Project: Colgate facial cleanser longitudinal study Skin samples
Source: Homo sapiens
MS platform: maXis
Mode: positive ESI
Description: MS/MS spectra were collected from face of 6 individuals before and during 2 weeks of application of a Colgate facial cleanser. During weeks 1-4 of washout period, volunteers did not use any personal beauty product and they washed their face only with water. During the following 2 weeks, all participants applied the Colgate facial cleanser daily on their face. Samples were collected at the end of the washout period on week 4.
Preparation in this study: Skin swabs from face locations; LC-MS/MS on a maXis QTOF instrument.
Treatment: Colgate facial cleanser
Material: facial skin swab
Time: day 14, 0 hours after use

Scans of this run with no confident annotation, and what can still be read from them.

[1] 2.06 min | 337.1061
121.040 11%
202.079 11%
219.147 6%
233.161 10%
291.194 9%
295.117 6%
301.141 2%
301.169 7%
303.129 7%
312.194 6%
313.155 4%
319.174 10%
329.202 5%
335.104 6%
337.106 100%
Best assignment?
Best ion formula, uncertain: C18H18NaO5+. Another ion of the same compound would help confirm this.

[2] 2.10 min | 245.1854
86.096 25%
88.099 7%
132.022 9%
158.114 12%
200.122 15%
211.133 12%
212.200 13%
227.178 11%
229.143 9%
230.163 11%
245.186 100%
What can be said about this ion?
Best ion formula, uncertain: C12H25N2O3+.

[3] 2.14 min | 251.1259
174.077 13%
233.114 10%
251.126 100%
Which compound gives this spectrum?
The ion is C12H20NaO4+. This scan alone may not settle the call.

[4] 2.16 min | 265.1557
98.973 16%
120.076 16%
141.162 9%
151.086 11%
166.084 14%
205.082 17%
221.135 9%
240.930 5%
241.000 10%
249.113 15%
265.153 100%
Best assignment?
Best ion formula, uncertain: C14H21N2O3+. This scan alone may not settle the call.

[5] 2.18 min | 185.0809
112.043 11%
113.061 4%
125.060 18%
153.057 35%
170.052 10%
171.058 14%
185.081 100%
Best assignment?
Ion C9H13O4+, likely [M+H]+ of C9H12O4; structure open.

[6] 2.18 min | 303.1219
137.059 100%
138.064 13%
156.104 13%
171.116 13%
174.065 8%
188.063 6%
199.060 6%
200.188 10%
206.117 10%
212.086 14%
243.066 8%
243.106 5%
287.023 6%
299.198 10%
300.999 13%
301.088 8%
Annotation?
Best ion formula, uncertain: C17H19O5+. Confidence 0.64.
Candidates for C17H18O5 [M+H]+, with the chance of each: Griffithane D, COC1=CC(=O)C(CCCc2ccc(O)c(OC)c2)=CC1=O (12%) | not listed (88%)
Peak formulas, by exact mass: 137.059 C8H9O2+ | 171.116 C13H15+ | 199.060 C9H11O5+ | 243.066 C14H11O4+ loss of C3H8O

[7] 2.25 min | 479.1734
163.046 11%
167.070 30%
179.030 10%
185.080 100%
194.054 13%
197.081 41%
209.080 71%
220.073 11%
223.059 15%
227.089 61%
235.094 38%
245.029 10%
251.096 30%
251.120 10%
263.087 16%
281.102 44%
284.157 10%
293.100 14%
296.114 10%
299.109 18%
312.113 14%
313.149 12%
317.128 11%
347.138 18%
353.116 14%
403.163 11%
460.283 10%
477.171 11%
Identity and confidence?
Tentatively COc1cc(OC2OC(COC3OCC(O)C(O)C3O)C(O)C(O)C2O)cc(OC)c1OC or a related isomer (C20H30O13, [M+H]+). Confidence 0.58.
Candidates for C20H30O13 [M+H]+, with the chance of each: Kelampayoside A, COc1cc(OC2OC(COC3OCC(O)(CO)C3O)C(O)C(O)C2O)cc(OC)c1OC (10%) | COc1cc(OC2OC(COC3OCC(O)C(O)C3O)C(O)C(O)C2O)cc(OC)c1OC (6%) | not listed (84%)
Peak formulas, by exact mass: 167.070 C9H11O3+ | 185.080 C9H13O4+ | 197.081 C10H13O4+ | 209.080 C11H13O4+ | 223.059 C11H11O5+ | 227.089 C11H15O5+ | 245.029 C9H9O8+ | 281.102 C14H17O6+ | 313.149 C12H25O9+

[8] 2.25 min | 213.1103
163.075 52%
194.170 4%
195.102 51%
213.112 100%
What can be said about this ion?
The ion is C11H17O4+. This scan alone may not settle the call. Confidence 0.91.
Candidates for C11H16O4 [M+H]+, with the chance of each: 4-(3-hydroxypropyl)-2,6-dimethoxyphenol, COc1cc(CCCO)cc(OC)c1O (14%) | Xylapyrone C, COc1cc(CCCCCO)oc(=O)c1 (4%) | CCC(O)c1cc(OC)c(O)c(OC)c1 (3%) | not listed (79%)
Peak formulas, by exact mass: 163.075 C10H11O2+ loss of CH6O2 | 195.102 C11H15O3+ loss of H2O | 213.112 C11H17O4+ precursor

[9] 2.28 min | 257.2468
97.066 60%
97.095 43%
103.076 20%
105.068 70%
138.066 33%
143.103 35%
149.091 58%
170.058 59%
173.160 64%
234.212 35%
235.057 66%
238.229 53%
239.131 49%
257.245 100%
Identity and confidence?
Best ion formula, uncertain: C16H33O2+.

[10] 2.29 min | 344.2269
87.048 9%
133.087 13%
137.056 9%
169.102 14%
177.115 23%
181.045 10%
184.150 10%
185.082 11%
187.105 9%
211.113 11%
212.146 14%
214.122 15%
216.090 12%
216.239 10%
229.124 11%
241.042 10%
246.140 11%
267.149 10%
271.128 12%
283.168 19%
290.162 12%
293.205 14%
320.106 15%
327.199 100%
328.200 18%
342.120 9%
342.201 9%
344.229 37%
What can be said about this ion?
Best ion formula, uncertain: C14H34NO8+. This scan alone may not settle the call.

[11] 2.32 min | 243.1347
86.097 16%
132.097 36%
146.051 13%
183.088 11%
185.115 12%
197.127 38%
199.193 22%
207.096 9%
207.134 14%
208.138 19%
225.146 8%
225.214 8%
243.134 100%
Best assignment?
Best ion formula, uncertain: C11H19N2O4+.

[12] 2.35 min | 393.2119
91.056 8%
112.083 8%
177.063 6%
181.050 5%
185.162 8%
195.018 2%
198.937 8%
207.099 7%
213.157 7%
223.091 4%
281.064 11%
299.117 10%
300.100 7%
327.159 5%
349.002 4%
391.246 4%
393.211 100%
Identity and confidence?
The ion is C16H34NaO9+. Another ion of the same compound would help confirm this.

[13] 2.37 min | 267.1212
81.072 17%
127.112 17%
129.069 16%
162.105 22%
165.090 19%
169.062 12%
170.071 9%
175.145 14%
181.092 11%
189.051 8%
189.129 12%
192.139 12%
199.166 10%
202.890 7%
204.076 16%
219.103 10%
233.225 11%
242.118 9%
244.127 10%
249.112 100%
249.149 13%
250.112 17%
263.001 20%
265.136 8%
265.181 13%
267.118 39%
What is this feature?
The ion is C14H19O5+. This scan alone may not settle the call.

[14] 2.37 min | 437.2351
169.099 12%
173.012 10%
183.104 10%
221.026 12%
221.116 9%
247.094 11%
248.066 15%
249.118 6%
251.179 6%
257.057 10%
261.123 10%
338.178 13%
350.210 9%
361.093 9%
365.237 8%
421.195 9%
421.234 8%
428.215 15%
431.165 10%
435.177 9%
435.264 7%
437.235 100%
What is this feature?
The ion is C18H38NaO10+. Another ion of the same compound would help confirm this.

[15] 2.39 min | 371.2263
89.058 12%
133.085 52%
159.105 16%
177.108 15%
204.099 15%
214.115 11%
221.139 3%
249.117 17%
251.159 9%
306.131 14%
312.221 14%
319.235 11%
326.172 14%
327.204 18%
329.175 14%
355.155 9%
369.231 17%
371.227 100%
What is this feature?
The ion is C16H35O9+. This scan alone may not settle the call.
